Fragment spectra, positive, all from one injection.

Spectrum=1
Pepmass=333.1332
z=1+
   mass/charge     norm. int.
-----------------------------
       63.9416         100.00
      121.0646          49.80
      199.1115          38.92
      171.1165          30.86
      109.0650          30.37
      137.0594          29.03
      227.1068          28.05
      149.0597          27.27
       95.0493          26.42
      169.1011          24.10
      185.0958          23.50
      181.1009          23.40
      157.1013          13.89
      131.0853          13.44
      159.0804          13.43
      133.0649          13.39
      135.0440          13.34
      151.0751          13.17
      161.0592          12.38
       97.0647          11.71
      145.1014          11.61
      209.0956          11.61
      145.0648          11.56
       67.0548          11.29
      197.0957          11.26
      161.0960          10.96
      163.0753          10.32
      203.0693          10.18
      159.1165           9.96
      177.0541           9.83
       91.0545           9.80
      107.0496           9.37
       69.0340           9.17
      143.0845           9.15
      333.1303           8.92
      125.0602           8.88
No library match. Formula: undetermined. Small ions: 171.1165 C13H15+, 169.1011 C13H13+, 159.1165 C12H15+, 157.1013 C12H13+, 145.1014 C11H13+, 131.0853 C10H11+, 125.0602 C7H9O2+, 121.0646 C8H9O+, 109.0650 C7H9O+, 107.0496 C7H7O+, 97.0647 C6H9O+, 95.0493 C6H7O+, 91.0545 C7H7+, 69.0340 C4H5O+, 67.0548 C5H7+. RT = 110 s

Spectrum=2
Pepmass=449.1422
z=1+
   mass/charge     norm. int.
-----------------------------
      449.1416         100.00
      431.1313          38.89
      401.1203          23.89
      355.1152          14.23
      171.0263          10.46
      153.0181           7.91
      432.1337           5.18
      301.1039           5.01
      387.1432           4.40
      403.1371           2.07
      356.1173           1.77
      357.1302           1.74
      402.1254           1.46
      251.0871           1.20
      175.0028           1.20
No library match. Formula: undetermined. RT = 111 s

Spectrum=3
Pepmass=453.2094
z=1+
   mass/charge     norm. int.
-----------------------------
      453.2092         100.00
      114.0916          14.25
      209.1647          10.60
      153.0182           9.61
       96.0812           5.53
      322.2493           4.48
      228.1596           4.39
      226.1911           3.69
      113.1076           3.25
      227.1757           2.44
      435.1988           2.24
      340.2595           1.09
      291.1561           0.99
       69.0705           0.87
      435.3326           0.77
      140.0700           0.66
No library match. Formula: undetermined. Small ions: 114.0916 C6H12NO+, 113.1076 C6H13N2+, 96.0812 C6H10N+, 69.0705 C5H9+. RT = 111 s

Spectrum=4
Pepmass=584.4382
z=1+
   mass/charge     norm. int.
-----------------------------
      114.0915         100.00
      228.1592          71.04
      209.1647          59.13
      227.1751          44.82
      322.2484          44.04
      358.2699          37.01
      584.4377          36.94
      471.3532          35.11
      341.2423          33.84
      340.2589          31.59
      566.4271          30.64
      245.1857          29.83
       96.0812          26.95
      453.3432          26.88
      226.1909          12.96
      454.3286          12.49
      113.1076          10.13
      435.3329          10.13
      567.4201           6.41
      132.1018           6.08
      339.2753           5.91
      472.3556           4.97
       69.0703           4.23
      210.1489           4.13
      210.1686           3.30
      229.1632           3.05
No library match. Formula: undetermined. Small ions: 132.1018 C6H14NO2+, 114.0915 C6H12NO+, 113.1076 C6H13N2+, 96.0812 C6H10N+. RT = 111 s

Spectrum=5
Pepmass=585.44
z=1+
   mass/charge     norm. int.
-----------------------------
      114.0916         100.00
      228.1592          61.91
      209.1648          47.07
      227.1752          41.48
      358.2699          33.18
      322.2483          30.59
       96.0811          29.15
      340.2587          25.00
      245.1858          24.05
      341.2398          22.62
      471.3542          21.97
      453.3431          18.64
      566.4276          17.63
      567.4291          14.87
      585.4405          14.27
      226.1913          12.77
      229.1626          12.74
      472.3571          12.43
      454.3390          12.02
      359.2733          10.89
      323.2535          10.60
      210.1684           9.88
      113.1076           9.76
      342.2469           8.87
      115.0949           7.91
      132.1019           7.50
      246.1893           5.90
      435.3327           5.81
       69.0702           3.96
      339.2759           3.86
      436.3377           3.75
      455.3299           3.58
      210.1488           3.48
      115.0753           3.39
Tentatively NCCCCCC(=O)NCCCCCC(=O)NCCCCCC(=O)NCCCCCC(=O)NCCCCCC(=O)O (C30H57N5O6, [M+H]+). What was isolated is the M+1 isotope of that ion. (p = 0.65). RT = 112 s

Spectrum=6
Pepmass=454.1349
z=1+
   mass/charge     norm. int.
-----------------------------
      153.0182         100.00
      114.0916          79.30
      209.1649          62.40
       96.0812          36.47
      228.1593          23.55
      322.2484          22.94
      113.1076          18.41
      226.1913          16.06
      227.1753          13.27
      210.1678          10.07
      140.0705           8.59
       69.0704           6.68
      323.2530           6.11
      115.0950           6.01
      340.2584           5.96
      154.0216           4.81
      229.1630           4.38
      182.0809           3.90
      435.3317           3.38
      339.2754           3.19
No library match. Formula: undetermined. Small ions: 140.0705 C7H10NO2+, 114.0916 C6H12NO+, 113.1076 C6H13N2+, 96.0812 C6H10N+, 69.0704 C5H9+. RT = 112 s

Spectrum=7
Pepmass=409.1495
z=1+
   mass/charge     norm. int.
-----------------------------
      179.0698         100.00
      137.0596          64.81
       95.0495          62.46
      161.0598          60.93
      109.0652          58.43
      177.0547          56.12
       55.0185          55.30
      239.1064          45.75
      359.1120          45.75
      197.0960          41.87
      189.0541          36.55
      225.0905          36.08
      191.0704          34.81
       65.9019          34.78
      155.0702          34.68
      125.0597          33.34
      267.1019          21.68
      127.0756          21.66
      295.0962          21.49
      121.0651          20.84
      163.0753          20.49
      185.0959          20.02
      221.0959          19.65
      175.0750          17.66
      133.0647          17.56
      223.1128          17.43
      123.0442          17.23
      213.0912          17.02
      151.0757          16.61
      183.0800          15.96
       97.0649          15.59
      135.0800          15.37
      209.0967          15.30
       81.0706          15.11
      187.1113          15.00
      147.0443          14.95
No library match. Formula: undetermined. Small ions: 155.0702 C8H11O3+, 151.0757 C9H11O2+, 127.0756 C7H11O2+, 125.0597 C7H9O2+, 123.0442 C7H7O2+, 121.0651 C8H9O+, 109.0652 C7H9O+, 97.0649 C6H9O+, 95.0495 C6H7O+, 81.0706 C6H9+, 55.0185 C3H3O+. RT = 113 s

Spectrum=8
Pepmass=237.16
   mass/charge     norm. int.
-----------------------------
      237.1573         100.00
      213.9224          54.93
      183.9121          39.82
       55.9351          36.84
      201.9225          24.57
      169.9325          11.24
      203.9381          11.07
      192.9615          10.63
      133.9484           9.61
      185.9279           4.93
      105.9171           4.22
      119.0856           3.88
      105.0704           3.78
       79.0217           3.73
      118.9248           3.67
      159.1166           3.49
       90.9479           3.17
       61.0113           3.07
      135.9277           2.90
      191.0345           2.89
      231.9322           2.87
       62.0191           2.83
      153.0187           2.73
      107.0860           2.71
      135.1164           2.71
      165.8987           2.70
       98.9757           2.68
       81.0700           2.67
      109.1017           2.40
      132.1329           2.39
Likely inorganic or metal-containing ion. (p = 0.80). RT = 114 s

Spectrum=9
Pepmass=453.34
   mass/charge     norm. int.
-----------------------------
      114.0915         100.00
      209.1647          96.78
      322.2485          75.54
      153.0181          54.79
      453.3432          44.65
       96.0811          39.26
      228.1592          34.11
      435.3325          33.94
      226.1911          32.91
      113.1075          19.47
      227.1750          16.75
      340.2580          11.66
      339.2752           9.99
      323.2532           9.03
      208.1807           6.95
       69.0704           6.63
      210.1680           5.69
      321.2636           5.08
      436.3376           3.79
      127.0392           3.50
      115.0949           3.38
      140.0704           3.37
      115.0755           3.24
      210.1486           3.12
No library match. Formula: undetermined. Small ions: 114.0915 C6H12NO+, 113.1075 C6H13N2+, 96.0811 C6H10N+, 69.0704 C5H9+. RT = 114 s

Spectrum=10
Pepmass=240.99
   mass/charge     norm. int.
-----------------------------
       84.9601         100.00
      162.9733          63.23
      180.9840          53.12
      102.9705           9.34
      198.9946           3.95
Likely inorganic or metal-containing ion. (p = 0.80). RT = 115 s

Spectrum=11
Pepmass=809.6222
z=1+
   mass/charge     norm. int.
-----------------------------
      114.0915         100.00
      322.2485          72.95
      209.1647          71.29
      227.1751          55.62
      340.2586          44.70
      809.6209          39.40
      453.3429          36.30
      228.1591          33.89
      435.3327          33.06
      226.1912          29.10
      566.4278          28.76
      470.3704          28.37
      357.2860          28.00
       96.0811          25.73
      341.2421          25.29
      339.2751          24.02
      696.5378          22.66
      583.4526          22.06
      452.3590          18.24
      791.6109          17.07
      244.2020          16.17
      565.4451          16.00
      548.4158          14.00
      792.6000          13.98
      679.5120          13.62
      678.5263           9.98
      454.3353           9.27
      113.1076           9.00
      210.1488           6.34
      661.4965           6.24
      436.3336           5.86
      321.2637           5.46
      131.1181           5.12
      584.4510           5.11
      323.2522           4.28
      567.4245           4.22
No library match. Formula: undetermined. Small ions: 131.1181 C6H15N2O+, 114.0915 C6H12NO+, 113.1076 C6H13N2+, 96.0811 C6H10N+. RT = 116 s

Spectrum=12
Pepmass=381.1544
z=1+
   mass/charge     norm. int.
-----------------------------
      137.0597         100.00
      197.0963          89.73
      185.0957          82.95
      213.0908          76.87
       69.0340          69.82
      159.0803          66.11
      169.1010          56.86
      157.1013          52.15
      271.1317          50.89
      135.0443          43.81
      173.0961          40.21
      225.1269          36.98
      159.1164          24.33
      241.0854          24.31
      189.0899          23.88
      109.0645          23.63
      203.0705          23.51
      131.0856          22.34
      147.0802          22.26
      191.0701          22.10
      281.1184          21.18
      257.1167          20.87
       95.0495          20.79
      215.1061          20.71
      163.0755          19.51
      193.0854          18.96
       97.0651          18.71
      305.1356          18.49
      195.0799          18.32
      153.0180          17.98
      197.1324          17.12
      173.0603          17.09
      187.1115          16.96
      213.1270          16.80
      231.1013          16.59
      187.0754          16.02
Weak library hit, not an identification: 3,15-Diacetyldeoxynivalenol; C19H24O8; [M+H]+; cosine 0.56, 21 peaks. Formula: undetermined. Small ions: 169.1010 C13H13+, 157.1013 C12H13+, 131.0856 C10H11+, 109.0645 C7H9O+, 97.0651 C6H9O+, 95.0495 C6H7O+, 69.0340 C4H5O+. RT = 117 s

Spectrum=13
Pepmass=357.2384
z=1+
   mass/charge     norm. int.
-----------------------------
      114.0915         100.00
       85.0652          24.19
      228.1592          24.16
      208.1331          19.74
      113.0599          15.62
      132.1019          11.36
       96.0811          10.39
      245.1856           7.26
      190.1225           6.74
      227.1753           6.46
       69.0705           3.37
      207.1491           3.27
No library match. Formula: undetermined. Small ions: 132.1019 C6H14NO2+, 114.0915 C6H12NO+, 113.0599 C6H9O2+, 96.0811 C6H10N+, 85.0652 C5H9O+. RT = 117 s

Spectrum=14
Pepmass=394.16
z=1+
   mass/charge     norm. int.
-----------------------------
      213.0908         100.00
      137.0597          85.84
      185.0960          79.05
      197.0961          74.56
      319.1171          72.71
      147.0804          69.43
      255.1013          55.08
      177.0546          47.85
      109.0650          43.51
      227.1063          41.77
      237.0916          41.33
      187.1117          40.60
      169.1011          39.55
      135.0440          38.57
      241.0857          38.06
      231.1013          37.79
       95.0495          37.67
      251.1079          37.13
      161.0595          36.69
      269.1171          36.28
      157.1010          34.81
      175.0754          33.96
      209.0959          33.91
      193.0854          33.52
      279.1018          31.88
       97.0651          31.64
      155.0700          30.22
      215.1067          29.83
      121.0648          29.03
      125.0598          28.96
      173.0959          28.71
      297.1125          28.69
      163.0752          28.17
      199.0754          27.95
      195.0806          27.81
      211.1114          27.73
Likely calcium adduct ion: CaC12H31N2O8Na+. (p = 0.58). RT = 118 s

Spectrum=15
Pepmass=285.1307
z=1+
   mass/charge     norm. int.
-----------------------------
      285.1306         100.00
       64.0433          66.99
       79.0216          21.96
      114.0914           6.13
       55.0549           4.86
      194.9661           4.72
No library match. Formula: undetermined. Small ions: 114.0914 C6H12NO+, 55.0549 C4H7+. RT = 118 s

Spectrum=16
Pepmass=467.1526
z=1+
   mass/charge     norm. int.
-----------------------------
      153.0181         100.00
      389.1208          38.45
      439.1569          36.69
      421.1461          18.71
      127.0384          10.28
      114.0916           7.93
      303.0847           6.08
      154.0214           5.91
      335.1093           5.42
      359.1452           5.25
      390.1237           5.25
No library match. Formula: undetermined. Small ions: 114.0916 C6H12NO+. RT = 118 s

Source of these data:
Organism: Euphorbiaceae
MS platform: Q-Exactive Plus
Preparation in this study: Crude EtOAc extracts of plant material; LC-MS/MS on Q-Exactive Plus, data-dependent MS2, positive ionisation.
Sample: extract: ethyl acetate; setting: New Caledonia; method: Q-Exactive Plus, ddMS2, positive mode; material: plant crude extract
Study: New Caledonian Euphorbiaceae part2
Repository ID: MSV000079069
